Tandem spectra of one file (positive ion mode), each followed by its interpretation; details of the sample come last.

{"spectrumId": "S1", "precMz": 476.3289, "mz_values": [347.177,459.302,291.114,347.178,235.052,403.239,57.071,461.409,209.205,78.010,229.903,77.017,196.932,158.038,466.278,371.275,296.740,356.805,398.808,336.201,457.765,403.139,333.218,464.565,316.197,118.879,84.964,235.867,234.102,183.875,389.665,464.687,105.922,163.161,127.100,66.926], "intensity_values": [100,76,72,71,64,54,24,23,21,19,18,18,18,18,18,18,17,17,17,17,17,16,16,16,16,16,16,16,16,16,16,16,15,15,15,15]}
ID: Composition C28H47NO3P+; not identified further. This ion alone may not settle the call. Collision energy 30.

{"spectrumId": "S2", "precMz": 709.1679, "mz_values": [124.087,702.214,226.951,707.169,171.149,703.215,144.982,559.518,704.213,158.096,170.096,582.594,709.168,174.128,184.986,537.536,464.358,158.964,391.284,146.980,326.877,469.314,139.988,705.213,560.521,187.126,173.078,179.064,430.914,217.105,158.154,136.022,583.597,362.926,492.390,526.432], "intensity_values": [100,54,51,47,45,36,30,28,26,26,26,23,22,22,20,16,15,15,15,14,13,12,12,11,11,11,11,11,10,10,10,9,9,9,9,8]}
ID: Fragments with one fitting formula: 170.096 C12H12N+, 158.096 C11H12N+, 124.087 C6H10N3+.

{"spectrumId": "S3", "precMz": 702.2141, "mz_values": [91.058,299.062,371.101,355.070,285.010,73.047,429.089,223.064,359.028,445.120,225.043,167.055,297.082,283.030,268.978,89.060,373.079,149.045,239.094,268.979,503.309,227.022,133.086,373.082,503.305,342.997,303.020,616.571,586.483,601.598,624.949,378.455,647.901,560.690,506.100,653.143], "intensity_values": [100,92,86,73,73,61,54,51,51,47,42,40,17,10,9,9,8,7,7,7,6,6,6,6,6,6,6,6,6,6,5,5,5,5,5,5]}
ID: Likely siloxane background ion. Collision energy 30.

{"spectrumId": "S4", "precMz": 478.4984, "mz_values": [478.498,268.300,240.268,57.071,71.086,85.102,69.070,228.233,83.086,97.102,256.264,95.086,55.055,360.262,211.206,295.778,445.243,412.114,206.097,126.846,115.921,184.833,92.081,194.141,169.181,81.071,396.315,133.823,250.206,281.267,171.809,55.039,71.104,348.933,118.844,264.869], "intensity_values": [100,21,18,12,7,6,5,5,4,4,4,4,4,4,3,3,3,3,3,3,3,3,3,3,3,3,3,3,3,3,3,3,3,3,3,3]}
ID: Assigned ions: 268.300 C18H38N+, 85.102 C6H13+, 71.086 C5H11+, 57.071 C4H9+. C32H64NO+; most likely C32H63NO as [M+H]+. No structure assigned. Collision energy 30.
Candidates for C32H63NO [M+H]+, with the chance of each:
N-[(Z)-octadec-9-enyl]tetradecanamide, CCCCCCCCC=CCCCCCCCCNC(=O)CCCCCCCCCCCCC (0.27)
N-[(Z)-hexadec-9-enyl]hexadecanamide, CCCCCCC=CCCCCCCCCNC(=O)CCCCCCCCCCCCCCC (0.14)
other (0.59)

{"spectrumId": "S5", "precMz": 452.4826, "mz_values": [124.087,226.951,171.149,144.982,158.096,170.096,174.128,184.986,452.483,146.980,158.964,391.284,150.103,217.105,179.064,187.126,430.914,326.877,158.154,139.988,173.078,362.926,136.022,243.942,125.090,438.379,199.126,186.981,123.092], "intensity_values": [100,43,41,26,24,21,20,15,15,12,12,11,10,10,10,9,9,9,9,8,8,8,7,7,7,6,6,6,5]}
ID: Tentative composition C30H62NO+. A better scan would help confirm this.

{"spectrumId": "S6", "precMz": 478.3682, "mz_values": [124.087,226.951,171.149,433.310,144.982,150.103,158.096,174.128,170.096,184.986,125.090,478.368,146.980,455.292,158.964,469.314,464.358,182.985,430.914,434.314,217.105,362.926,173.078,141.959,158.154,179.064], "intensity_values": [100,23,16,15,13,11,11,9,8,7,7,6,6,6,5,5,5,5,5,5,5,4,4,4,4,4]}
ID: Fragments with one fitting formula: 158.096 C11H12N+, 150.103 C8H12N3+, 124.087 C6H10N3+.

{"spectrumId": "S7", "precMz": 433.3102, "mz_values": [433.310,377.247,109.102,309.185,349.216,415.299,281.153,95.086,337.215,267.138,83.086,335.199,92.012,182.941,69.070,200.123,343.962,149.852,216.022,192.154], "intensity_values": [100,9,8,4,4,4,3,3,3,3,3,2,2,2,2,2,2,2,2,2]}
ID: Peaks explained: 309.185 C21H25O2+, 109.102 C8H13+, 95.086 C7H11+. Tentative composition C30H41O2+. Collision energy 30.

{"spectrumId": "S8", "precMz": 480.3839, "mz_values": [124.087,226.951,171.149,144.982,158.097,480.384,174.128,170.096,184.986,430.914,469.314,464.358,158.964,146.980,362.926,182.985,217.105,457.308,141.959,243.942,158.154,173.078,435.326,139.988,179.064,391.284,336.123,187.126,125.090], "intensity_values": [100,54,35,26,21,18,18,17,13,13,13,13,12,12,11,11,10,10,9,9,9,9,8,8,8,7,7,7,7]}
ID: Fragments with one fitting formula: 171.149 C9H19N2O+, 158.097 C11H12N+, 124.087 C6H10N3+.

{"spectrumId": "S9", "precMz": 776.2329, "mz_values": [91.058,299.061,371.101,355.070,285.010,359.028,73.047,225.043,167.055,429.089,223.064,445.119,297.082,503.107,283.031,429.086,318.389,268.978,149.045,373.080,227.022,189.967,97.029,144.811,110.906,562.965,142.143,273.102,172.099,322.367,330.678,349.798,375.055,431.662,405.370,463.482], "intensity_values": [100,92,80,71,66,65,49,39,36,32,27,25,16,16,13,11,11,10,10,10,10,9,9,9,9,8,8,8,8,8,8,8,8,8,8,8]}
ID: Fragments with one fitting formula: 149.045 C5H9O5+, 97.029 C5H5O2+. Collision energy 30.

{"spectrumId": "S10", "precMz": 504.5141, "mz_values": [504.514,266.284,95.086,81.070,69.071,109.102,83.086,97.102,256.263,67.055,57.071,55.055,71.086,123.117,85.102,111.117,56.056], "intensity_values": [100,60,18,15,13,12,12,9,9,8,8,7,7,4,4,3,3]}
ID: [M+H]+ of C34H65NO; a weak lead is N-[(9Z,12Z)-octadeca-9,12-dienyl]hexadecanamide, CCCCCC=CCC=CCCCCCCCCNC(=O)CCCCCCCCCCCCCCC or something close to it. Collision energy 30.
Candidates, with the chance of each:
N-[(9Z,12Z)-octadeca-9,12-dienyl]hexadecanamide, CCCCCC=CCC=CCCCCCCCCNC(=O)CCCCCCCCCCCCCCC as [M+H]+ (0.54)
N-[(Z)-18-hydroxyoctadec-9-enyl]hexadecanamide, CCCCCCCCCCCCCCCC(=O)NCCCCCCCCC=CCCCCCCCCO as [M+H-H2O]+ (0.05)
N-[(E,2S,3R)-3-hydroxyoctadec-4-en-2-yl]hexadecanamide, CCCCCCCCCCCCCC=CC(O)C(C)NC(=O)CCCCCCCCCCCCCCC as [M+H-H2O]+ (0.04)
other (0.37)

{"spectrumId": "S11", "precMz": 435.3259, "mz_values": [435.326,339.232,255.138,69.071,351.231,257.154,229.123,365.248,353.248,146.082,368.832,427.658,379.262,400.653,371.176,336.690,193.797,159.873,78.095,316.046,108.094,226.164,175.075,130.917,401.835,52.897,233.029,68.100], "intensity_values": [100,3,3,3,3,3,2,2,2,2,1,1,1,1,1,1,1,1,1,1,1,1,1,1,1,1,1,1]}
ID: Tentative composition C30H43O2+. Collision energy 30.

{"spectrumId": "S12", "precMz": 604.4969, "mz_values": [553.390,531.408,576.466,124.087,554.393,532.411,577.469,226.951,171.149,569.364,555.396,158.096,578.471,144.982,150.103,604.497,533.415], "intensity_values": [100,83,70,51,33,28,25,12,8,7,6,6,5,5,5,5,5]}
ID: Fragments with one fitting formula: 158.096 C11H12N+, 124.087 C6H10N3+.

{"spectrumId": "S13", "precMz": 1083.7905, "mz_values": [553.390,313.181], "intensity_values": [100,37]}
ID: Composition C60H116NaO10S2+; not identified further. This ion alone may not settle the call. Much of the strong signal is not assigned to this ion. Collision energy 30.

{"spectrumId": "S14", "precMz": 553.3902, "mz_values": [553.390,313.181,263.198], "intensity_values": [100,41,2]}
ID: Composition C30H58NaO5S+; not identified further. This ion alone may not settle the call. Collision energy 30.

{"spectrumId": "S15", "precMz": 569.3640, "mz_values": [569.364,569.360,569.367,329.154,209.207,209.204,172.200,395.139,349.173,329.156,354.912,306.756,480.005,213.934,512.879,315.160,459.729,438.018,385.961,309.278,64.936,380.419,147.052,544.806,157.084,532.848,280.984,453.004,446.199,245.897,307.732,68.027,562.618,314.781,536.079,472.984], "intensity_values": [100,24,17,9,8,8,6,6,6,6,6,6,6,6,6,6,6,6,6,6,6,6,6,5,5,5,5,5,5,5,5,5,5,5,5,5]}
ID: Composition C30H58KO5S+; not identified further. This ion alone may not settle the call. Collision energy 30.

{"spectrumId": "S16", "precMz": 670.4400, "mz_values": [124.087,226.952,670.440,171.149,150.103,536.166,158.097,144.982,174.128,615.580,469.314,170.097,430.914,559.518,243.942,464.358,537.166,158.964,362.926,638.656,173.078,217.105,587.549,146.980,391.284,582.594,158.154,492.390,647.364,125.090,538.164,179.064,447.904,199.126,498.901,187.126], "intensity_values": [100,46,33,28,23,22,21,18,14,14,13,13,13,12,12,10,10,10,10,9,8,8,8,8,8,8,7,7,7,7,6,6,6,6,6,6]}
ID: Fragments with one fitting formula: 171.149 C9H19N2O+, 150.103 C8H12N3+, 124.087 C6H10N3+.

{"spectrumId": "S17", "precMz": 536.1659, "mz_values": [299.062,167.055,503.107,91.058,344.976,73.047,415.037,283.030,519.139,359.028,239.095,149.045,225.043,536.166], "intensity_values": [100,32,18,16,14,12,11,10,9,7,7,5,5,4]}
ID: Likely siloxane background ion. Collision energy 30.

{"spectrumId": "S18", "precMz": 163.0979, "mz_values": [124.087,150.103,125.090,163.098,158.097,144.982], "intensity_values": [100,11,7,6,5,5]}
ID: Tentative composition C8H11N4+.
